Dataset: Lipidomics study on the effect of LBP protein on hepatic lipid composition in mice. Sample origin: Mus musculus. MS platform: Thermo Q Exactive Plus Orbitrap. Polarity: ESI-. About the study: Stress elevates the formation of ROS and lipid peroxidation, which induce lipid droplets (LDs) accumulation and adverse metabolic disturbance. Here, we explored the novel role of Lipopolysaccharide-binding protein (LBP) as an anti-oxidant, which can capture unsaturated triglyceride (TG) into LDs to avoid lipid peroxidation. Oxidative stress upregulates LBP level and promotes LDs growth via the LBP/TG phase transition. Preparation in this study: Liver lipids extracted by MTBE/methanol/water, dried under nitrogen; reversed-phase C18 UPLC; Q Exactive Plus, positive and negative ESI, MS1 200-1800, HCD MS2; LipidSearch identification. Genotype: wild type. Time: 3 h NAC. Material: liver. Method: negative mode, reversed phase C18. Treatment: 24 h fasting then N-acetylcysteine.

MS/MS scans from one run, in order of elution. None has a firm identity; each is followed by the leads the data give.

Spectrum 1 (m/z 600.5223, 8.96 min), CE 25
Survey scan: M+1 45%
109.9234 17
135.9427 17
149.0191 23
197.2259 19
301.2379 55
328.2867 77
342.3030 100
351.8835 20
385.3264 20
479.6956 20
Tentative composition C35H70NO6-. A better scan would help confirm this.

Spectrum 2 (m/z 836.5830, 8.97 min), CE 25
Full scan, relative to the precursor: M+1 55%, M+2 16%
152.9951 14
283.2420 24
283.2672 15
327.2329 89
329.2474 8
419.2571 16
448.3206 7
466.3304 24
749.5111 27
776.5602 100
A weak lead: PC O-38:6, C46H82NO7P, [M+HCOO]-.
Assigned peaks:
776.5602 = C45H79NO7P- (loss of C2H4O2)
749.5111 = C43H74O8P- (loss of C4H9NO)
466.3304 = C23H49NO6P-
419.2571 = C21H40O6P-
329.2474 = C22H33O2-
327.2329 = C22H31O2-
283.2420 = C21H31-
152.9951 = C3H6O5P-

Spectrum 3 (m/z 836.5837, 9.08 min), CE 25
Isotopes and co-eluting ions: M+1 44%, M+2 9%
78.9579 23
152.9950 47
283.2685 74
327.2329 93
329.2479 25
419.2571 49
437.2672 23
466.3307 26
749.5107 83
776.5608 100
Tentative composition C47H83NO9P-.
Assigned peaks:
776.5608 = C45H79NO7P- (loss of C2H4O2)
749.5107 = C43H74O8P- (loss of C4H9NO)
466.3307 = C23H49NO6P-
437.2672 = C21H42O7P-
419.2571 = C21H40O6P-
329.2479 = C22H33O2-
327.2329 = C22H31O2-
152.9950 = C3H6O5P-

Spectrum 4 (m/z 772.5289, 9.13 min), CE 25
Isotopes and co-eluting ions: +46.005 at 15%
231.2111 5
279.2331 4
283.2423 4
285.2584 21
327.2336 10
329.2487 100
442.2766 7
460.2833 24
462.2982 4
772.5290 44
No formula scored well. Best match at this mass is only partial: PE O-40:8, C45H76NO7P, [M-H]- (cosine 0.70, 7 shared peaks). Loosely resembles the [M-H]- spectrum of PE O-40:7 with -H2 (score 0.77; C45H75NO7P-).

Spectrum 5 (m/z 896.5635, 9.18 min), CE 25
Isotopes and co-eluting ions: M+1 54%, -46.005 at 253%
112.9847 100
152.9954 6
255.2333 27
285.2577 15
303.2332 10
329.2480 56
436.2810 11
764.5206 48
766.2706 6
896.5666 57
Tentative composition C48H83NO12P-. This ion alone may not settle the call.
Assigned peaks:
896.5666 = precursor
329.2480 = C22H33O2-
303.2332 = C20H31O2-
285.2577 = C21H33-
255.2333 = C16H31O2-
152.9954 = C3H6O5P-

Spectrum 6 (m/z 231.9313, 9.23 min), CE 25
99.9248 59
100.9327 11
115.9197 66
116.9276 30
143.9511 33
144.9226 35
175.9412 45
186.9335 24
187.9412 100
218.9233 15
Likely inorganic or metal-containing ion.

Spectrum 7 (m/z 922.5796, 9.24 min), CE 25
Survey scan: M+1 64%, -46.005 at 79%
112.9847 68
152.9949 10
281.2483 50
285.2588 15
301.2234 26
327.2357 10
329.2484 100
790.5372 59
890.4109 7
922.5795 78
Tentative composition C50H85NO12P-. This ion alone may not settle the call.
Assigned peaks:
922.5795 = precursor
790.5372 = C45H77NO8P- (loss of C5H8O4)
329.2484 = C22H33O2-
285.2588 = C21H33-
281.2483 = C18H33O2-
152.9949 = C3H6O5P-

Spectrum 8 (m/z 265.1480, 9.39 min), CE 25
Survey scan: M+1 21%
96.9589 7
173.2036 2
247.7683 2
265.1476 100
Tentative composition C12H25O4S-.
